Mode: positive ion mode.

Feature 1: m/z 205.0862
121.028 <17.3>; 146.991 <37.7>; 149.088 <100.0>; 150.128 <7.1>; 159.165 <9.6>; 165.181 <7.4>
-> Reads as inorganic or metal-containing ion. A better scan would help confirm this. (p = 0.78). Elutes at 70 s.

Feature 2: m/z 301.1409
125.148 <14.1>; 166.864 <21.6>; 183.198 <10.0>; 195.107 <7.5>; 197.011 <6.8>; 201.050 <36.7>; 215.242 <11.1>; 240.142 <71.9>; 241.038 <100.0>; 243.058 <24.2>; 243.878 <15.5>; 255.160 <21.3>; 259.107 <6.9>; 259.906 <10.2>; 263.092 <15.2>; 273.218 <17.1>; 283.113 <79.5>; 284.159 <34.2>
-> Tentative composition C16H22NaO4+. This ion alone may not settle the call. Some main peaks are unassigned, so the spectrum may be mixed. Elutes at 75 s.

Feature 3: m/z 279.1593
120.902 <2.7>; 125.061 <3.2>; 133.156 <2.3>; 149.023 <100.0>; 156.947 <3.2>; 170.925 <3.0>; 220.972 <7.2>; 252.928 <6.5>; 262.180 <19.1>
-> Ion C16H23O4+, likely [M+H]+ of C16H22O4; structure open. Class: Benzene and substituted derivatives. A better scan would help confirm this. (p = 0.91). Elutes at 80 s.
Ranked candidates for C16H22O4 [M+H]+: Dibutyl phthalate, CCCCOC(=O)c1ccccc1C(=O)OCCCC (0.30); Diisobutyl phthalate, CC(C)COC(=O)c1ccccc1C(=O)OCC(C)C (0.10); MEHP, CCCCC(CC)COC(=O)c1ccccc1C(=O)O (0.07); Octyl hydrogen phthalate, CCCCCCCCOC(=O)c1ccccc1C(=O)O (0.05); something else (0.48)
Peak formulas, by exact mass: m/z 149.023 C8H5O3+

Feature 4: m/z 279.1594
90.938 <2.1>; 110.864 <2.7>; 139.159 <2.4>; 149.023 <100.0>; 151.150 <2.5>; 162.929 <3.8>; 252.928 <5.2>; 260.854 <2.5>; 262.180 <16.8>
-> Ion C16H23O4+, likely [M+H]+ of C16H22O4; structure open. A better scan would help confirm this. (p = 0.91). Elutes at 93 s.
Ranked candidates for C16H22O4 [M+H]+: Dibutyl phthalate, CCCCOC(=O)c1ccccc1C(=O)OCCCC (0.30); Diisobutyl phthalate, CC(C)COC(=O)c1ccccc1C(=O)OCC(C)C (0.10); MEHP, CCCCC(CC)COC(=O)c1ccccc1C(=O)O (0.07); Octyl hydrogen phthalate, CCCCCCCCOC(=O)c1ccccc1C(=O)O (0.05); something else (0.48)
Peak formulas, by exact mass: m/z 149.023 C8H5O3+

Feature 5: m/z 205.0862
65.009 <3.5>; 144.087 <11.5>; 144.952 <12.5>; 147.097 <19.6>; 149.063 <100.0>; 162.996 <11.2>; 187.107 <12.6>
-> Reads as inorganic or metal-containing ion. A better scan would help confirm this. (p = 0.78). Elutes at 96 s.

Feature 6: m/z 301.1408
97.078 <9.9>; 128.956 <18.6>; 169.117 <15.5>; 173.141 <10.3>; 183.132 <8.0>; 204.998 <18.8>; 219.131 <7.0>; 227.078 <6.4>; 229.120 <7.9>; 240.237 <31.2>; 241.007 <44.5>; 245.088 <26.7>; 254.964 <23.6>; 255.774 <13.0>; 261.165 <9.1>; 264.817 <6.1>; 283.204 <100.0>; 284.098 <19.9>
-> Ion formula C16H22NaO4+; adduct and structure open. This ion alone may not settle the call. Some main peaks are unassigned, so the spectrum may be mixed. Elutes at 101 s.

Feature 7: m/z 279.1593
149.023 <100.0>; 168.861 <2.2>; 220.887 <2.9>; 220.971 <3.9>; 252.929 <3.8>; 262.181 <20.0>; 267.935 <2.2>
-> Ion C16H23O4+, likely [M+H]+ of C16H22O4; structure open. A better scan would help confirm this. (p = 0.74). Elutes at 106 s.
Ranked candidates for C16H22O4 [M+H]+: Octyl hydrogen phthalate, CCCCCCCCOC(=O)c1ccccc1C(=O)O (0.21); Dibutyl phthalate, CCCCOC(=O)c1ccccc1C(=O)OCCCC (0.03); something else (0.76)
Peak formulas, by exact mass: m/z 149.023 C8H5O3+

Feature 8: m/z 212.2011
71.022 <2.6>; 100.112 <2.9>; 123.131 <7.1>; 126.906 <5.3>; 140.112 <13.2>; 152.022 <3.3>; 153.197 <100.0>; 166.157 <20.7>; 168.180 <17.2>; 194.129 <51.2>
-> Tentative composition C13H26NO+. A better scan would help confirm this. Some main peaks are unassigned, so the spectrum may be mixed. Elutes at 110 s.

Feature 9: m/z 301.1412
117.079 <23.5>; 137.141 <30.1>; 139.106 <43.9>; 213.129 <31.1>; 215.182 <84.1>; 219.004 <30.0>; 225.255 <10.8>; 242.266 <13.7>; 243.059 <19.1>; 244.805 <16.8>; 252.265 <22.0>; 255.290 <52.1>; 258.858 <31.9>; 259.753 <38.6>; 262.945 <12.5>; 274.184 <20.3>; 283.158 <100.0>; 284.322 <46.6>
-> Tentative composition C16H22NaO4+. This ion alone may not settle the call. Elutes at 114 s.

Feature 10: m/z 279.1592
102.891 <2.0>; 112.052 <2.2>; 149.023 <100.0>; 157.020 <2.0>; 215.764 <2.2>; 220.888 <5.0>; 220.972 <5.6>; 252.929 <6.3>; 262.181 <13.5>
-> Ion C16H23O4+, likely [M+H]+ of C16H22O4; structure open. A better scan would help confirm this. (p = 0.91). Elutes at 119 s.
Ranked candidates for C16H22O4 [M+H]+: Dibutyl phthalate, CCCCOC(=O)c1ccccc1C(=O)OCCCC (0.30); Diisobutyl phthalate, CC(C)COC(=O)c1ccccc1C(=O)OCC(C)C (0.10); MEHP, CCCCC(CC)COC(=O)c1ccccc1C(=O)O (0.07); Octyl hydrogen phthalate, CCCCCCCCOC(=O)c1ccccc1C(=O)O (0.05); something else (0.48)
Peak formulas, by exact mass: m/z 149.023 C8H5O3+

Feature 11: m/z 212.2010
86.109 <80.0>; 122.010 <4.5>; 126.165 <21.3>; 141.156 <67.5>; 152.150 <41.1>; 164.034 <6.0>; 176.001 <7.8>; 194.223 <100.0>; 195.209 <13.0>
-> Tentative composition C13H26NO+. A better scan would help confirm this. Some main peaks are unassigned, so the spectrum may be mixed. Elutes at 123 s.

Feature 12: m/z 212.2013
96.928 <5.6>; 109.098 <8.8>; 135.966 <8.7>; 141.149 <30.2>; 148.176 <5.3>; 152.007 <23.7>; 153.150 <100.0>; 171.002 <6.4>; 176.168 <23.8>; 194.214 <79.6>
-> Tentative composition C13H26NO+. A better scan would help confirm this. Some main peaks are unassigned, so the spectrum may be mixed. Elutes at 136 s.

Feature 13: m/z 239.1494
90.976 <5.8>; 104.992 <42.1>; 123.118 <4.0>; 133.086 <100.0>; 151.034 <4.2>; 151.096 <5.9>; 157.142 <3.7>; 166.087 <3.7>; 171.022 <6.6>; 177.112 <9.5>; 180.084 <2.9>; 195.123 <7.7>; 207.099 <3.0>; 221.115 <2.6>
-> [M+H]+ of C10H22O6, probably pentaethylene glycol, OCCOCCOCCOCCOCCO. (p = 0.81). Elutes at 161 s.
Ranked candidates for C10H22O6 [M+H]+: pentaethylene glycol, OCCOCCOCCOCCOCCO (0.81); something else (0.19)
Peak formulas, by exact mass: m/z 123.118 C9H15+; m/z 133.086 C6H13O3+ from *CCOCCOCCO; m/z 151.096 C6H15O4+ from *OCCOCCOCCO; m/z 177.112 C8H17O4+ from *CCOCCOCCOCCO; m/z 195.123 C8H19O5+ (loss of C2H4O)

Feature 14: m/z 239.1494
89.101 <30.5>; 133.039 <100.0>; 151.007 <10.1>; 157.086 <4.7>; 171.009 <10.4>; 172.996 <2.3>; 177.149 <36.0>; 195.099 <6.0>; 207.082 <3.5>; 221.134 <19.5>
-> Ion formula C10H23O6+; adduct and structure open. A better scan would help confirm this. Some main peaks are unassigned, so the spectrum may be mixed. Elutes at 162 s.

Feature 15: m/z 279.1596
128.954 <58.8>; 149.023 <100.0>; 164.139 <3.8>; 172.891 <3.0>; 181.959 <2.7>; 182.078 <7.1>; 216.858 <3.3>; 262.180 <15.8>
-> Ion C16H23O4+, likely [M+H]+ of C16H22O4; structure open. A better scan would help confirm this. (p = 0.82). Elutes at 170 s.
Ranked candidates for C16H22O4 [M+H]+: Dibutyl phthalate, CCCCOC(=O)c1ccccc1C(=O)OCCCC (0.29); Diisobutyl phthalate, CC(C)COC(=O)c1ccccc1C(=O)OCC(C)C (0.09); MEHP, CCCCC(CC)COC(=O)c1ccccc1C(=O)O (0.06); Octyl hydrogen phthalate, CCCCCCCCOC(=O)c1ccccc1C(=O)O (0.04); something else (0.52)
Peak formulas, by exact mass: m/z 149.023 C8H5O3+

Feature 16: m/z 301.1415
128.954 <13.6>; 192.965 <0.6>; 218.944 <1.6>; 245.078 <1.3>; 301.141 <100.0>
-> Tentative composition C16H22NaO4+. This ion alone may not settle the call. Elutes at 173 s.

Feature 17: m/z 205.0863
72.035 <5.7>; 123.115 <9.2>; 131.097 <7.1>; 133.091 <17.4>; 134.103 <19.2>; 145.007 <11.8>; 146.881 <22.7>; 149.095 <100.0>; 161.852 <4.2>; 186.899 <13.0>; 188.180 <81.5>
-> Reads as siloxane background ion. A better scan would help confirm this. (p = 0.93). Elutes at 177 s.

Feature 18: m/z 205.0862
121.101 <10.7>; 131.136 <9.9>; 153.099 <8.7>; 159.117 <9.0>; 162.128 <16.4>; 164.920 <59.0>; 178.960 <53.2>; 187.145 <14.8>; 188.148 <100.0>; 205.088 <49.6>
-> Reads as inorganic or metal-containing ion. A better scan would help confirm this. (p = 0.78). Elutes at 187 s.

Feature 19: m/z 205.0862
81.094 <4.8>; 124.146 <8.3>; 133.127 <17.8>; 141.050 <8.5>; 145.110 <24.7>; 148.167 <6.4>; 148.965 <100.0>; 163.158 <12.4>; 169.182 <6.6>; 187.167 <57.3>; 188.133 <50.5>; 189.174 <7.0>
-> Reads as inorganic or metal-containing ion. A better scan would help confirm this. (p = 0.78). Elutes at 188 s.

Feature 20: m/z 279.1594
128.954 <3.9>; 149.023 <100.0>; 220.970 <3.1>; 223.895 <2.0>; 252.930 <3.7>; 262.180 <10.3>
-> Ion C16H23O4+, likely [M+H]+ of C16H22O4; structure open. A better scan would help confirm this. (p = 0.89). Elutes at 192 s.
Ranked candidates for C16H22O4 [M+H]+: Dibutyl phthalate, CCCCOC(=O)c1ccccc1C(=O)OCCCC (0.29); Diisobutyl phthalate, CC(C)COC(=O)c1ccccc1C(=O)OCC(C)C (0.09); MEHP, CCCCC(CC)COC(=O)c1ccccc1C(=O)O (0.06); Octyl hydrogen phthalate, CCCCCCCCOC(=O)c1ccccc1C(=O)O (0.04); something else (0.52)
Peak formulas, by exact mass: m/z 149.023 C8H5O3+

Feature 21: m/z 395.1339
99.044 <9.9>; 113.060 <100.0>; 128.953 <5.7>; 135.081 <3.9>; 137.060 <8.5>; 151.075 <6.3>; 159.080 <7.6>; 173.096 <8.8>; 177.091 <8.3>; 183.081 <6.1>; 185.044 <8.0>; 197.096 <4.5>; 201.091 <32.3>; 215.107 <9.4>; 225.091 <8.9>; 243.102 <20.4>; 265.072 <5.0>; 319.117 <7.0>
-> Candidate ion formulas, none certain: C20H19N4O5+ (96% of fragment height); C19H23O9+ (93% of fragment height). Top candidate: [M+H]+ of C20H18N4O5. Assuming C20H19N4O5+: assigned ions: 265.072 C14H9N4O2+, 243.102 C15H15O3+, 225.091 C15H13O2+, 215.107 C14H15O2+, 201.091 C13H13O2+, 197.096 C14H13O+, 185.044 C8H9O5+, 183.081 C13H11O+, 177.091 C11H13O2+, 173.096 C12H13O+, 159.080 C11H11O+, 151.075 C9H11O2+, 137.060 C8H9O2+, 113.060 C6H9O2+, 99.044 C5H7O2+. Elutes at 193 s.

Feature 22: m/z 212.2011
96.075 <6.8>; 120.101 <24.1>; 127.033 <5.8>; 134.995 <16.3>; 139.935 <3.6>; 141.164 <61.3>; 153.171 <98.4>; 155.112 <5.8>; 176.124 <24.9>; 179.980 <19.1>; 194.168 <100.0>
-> Small ions: 141.164 C10H21+. Elutes at 197 s.

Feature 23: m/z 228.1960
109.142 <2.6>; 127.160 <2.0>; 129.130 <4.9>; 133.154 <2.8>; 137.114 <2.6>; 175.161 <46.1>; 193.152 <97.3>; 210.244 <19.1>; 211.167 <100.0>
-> Ion formula C13H26NO2+; adduct and structure open. A better scan would help confirm this. Some main peaks are unassigned, so the spectrum may be mixed. Elutes at 202 s.

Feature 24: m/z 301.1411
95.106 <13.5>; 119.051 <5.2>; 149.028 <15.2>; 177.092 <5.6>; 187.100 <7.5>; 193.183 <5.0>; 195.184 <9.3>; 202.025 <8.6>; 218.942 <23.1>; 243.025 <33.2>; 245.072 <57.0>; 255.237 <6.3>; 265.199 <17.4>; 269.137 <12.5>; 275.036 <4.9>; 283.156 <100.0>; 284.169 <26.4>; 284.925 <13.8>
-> Ion formula C16H22NaO4+; adduct and structure open. This ion alone may not settle the call. Some main peaks are unassigned, so the spectrum may be mixed. Elutes at 214 s.

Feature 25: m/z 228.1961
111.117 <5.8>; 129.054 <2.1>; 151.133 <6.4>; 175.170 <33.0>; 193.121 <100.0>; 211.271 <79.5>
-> Ion formula C13H26NO2+; adduct and structure open. A better scan would help confirm this. Some main peaks are unassigned, so the spectrum may be mixed. Elutes at 215 s.

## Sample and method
Source: Homo sapiens
MS platform: LTQ Orbitrap Velos
Study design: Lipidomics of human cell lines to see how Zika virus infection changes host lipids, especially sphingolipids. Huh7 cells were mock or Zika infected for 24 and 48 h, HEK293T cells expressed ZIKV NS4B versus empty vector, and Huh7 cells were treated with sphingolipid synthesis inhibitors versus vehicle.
Time: 48 h post infection
Material: cultured cells (lipid extract)
Strain: Huh7 cell line
Method: positive ion mode lipidomics, LC-MS/MS
Treatment: Zika virus infection
Data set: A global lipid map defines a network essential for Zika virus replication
